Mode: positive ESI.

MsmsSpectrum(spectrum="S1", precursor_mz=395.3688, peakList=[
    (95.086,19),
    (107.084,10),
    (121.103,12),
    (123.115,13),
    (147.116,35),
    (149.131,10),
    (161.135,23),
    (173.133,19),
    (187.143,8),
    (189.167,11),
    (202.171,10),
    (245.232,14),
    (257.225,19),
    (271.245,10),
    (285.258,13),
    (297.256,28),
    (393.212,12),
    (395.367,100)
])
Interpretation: Ion formula probably C29H47+. RT = 9.6 min

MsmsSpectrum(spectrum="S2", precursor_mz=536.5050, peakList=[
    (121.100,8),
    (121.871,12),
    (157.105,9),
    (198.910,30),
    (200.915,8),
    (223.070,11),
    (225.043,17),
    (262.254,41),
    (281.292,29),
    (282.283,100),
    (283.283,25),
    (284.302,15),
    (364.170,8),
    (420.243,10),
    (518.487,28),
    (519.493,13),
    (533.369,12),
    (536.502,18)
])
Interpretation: Ion formula probably C34H66NO3+. Much of the strong signal is not assigned to this ion. RT = 9.5 min

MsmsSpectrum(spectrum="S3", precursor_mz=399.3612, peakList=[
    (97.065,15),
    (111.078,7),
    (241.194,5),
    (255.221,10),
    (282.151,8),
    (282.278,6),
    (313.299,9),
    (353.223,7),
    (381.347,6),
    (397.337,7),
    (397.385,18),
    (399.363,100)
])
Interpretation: Composition C28H47O+; not identified further. This scan alone may not settle the call. RT = 9.6 min

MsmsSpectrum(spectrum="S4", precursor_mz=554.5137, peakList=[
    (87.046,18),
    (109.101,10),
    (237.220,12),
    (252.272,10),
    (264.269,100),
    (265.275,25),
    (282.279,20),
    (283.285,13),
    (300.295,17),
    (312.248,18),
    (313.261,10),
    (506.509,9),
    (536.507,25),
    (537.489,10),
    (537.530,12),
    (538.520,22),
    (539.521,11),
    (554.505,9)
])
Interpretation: A weak lead: Cer 34:1;O3, C34H67NO4, [M+H]+. Estimated probability 0.58. RT = 9.5 min.
Peaks:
  537.489 C34H65O4+ loss of NH3
  536.507 C34H66NO3+ loss of H2O
  282.279 C18H36NO+
  264.269 C18H34N+
  109.101 C8H13+

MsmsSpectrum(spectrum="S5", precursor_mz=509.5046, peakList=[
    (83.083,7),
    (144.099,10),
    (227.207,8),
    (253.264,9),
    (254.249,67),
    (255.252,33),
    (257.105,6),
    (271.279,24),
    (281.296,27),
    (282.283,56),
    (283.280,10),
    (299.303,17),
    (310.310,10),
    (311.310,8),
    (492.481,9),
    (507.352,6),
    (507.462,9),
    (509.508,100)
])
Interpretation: Ion formula probably C32H65N2O2+. RT = 9.6 min

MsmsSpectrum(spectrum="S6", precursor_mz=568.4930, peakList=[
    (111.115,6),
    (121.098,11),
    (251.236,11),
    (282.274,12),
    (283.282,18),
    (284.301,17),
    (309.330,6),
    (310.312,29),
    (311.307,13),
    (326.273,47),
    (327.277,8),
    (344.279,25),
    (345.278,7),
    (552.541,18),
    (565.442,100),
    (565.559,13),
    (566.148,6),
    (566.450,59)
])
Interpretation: Composition C34H66NO5+; not identified further. This scan alone may not settle the call. Much of the strong signal is not assigned to this ion. RT = 9.7 min

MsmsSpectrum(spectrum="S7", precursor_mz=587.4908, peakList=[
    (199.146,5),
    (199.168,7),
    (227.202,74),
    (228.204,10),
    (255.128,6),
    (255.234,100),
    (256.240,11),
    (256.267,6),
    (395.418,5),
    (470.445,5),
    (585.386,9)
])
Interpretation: Ion formula probably C34H67O7+. This scan alone may not settle the call. Estimated probability 0.83. RT = 9.6 min.
Peaks:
  255.234 C16H31O2+
  227.202 C14H27O2+

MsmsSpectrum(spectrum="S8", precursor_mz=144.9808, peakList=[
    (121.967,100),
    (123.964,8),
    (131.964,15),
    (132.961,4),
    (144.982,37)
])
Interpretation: Likely inorganic or metal-containing ion. Estimated probability 0.80. RT = 9.7 min

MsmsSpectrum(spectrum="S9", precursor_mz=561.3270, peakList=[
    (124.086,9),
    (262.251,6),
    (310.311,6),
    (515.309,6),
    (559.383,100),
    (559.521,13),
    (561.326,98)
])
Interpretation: Ion formula probably C28H49O11+. This spectrum alone may not be enough to confirm it. RT = 10.0 min

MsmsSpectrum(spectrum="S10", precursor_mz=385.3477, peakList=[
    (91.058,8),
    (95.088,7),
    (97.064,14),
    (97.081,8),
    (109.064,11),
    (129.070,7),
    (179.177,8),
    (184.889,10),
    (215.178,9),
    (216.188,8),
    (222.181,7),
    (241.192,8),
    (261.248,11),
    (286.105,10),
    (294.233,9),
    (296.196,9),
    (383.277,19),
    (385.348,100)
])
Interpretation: Ion formula probably C27H45O+. RT = 9.4 min

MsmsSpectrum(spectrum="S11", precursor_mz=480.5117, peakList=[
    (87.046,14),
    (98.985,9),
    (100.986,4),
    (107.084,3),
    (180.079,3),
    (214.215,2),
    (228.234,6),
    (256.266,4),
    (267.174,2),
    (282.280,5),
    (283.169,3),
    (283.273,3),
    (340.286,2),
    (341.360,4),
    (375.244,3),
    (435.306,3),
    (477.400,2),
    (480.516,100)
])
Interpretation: Ion formula probably C32H66NO+. This scan alone may not settle the call. RT = 9.4 min

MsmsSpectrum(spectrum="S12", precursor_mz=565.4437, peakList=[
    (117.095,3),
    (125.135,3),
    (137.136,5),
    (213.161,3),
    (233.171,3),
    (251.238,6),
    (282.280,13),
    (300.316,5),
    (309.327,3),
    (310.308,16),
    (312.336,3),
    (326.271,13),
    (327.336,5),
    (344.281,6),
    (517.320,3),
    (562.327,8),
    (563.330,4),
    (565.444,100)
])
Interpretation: Ion formula probably C32H62NaO6+. Another ion of the same compound would help confirm this. RT = 9.7 min

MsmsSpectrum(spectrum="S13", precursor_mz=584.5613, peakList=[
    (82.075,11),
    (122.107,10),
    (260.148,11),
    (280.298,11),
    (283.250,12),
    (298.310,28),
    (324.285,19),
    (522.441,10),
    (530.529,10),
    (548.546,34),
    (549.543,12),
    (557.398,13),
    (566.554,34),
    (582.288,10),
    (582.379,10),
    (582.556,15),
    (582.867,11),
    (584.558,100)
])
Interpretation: Neutral losses: H2O to 566.554, 3 H2O to 530.529. RT = 9.9 min

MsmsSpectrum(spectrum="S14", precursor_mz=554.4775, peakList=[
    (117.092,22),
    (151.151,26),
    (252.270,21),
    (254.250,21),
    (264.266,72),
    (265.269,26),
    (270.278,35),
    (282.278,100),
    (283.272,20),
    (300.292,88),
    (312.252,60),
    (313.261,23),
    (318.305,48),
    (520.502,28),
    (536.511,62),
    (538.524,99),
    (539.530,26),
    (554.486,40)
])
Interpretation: Ion formula probably C33H64NO5+. This scan alone may not settle the call. RT = 9.5 min

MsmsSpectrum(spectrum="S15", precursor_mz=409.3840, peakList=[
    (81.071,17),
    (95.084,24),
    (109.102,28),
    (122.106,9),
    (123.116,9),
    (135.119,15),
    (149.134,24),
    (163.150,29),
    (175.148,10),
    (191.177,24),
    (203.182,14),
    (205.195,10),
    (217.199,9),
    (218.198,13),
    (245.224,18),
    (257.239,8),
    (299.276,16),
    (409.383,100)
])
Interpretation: Composition C30H49+; not identified further. This scan alone may not settle the call. RT = 10.1 min

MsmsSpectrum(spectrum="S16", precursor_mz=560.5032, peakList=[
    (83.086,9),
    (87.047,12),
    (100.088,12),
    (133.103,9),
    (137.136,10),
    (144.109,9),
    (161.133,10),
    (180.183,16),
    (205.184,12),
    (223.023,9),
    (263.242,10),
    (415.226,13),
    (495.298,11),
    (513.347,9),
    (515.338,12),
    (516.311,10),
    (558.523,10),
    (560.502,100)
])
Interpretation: Composition C36H66NO3+; not identified further. This scan alone may not settle the call. RT = 9.9 min

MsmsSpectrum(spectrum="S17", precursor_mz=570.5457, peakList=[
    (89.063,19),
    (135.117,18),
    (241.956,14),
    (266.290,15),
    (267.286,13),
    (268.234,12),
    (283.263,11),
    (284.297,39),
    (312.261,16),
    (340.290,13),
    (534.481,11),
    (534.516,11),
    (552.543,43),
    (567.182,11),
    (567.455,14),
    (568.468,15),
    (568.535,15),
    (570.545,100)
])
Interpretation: Composition C35H72NO4+; not identified further. This scan alone may not settle the call. RT = 9.5 min

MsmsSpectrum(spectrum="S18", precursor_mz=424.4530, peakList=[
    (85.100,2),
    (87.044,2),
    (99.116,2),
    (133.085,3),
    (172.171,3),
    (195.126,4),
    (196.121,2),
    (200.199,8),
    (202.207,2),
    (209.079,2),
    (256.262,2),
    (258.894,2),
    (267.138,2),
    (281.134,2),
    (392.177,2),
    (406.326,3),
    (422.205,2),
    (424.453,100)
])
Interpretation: Ion formula probably C28H58NO+. This scan alone may not settle the call. RT = 9.9 min

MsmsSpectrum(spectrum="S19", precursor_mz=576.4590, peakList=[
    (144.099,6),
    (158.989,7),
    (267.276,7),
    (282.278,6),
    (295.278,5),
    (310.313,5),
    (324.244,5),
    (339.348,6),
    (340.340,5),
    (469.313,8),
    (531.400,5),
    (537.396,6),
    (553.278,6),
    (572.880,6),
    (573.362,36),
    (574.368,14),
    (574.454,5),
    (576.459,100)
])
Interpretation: Ion formula probably C33H63NNaO5+. Another ion of the same compound would help confirm this. RT = 9.5 min

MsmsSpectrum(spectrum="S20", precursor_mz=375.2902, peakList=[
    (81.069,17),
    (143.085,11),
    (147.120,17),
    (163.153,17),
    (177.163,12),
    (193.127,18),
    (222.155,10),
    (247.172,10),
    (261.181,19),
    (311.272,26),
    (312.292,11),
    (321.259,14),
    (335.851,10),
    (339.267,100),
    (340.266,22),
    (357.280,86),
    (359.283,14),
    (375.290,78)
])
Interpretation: Composition C24H39O3+; not identified further. RT = 9.7 min

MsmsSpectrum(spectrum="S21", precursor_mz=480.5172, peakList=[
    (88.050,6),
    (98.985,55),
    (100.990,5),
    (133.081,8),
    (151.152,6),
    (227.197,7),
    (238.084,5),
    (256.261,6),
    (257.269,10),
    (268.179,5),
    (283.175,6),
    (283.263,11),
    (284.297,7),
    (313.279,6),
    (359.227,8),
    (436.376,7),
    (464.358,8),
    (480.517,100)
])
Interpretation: Ion formula probably C32H66NO+. This scan alone may not settle the call. RT = 9.3 min

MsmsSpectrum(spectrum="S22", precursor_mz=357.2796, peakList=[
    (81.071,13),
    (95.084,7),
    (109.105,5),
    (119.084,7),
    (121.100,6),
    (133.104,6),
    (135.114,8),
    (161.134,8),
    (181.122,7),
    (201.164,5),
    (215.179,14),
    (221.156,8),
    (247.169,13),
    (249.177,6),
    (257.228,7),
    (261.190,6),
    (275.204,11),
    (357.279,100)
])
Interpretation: Composition C24H37O2+; not identified further. RT = 9.7 min

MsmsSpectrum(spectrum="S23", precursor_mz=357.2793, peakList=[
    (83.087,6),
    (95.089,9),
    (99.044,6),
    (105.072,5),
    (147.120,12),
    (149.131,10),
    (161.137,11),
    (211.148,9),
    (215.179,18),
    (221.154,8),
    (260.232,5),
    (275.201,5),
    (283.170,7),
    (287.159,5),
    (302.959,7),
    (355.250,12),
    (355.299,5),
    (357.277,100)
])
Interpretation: By mass alone: 83.087 C6H11+. RT = 10.2 min

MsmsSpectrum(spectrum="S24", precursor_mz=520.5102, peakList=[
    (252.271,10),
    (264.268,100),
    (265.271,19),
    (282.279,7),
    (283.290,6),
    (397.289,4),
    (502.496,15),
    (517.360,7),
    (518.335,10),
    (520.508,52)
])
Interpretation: Ion formula probably C34H66NO2+. This scan alone may not settle the call. Estimated probability 0.90. RT = 9.9 min.
Peaks:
  520.508 C34H66NO2+ precursor
  282.279 C18H36NO+
  264.268 C18H34N+
  252.271 C17H34N+

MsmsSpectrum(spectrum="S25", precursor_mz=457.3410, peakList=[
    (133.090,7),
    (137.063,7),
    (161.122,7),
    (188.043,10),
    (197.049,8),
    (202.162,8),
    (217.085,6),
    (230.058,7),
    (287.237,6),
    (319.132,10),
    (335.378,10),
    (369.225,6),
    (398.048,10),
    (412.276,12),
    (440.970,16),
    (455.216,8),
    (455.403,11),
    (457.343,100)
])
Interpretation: Ion formula probably C28H45N2O3+. This scan alone may not settle the call. RT = 9.5 min

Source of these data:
Source: Homo sapiens
MS platform: maXis
Study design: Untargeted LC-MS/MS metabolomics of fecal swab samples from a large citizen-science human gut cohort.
Material: feces
Clinical group: healthy
Extract: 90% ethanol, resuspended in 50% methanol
Study: AmericanGut3K dataset
Accession: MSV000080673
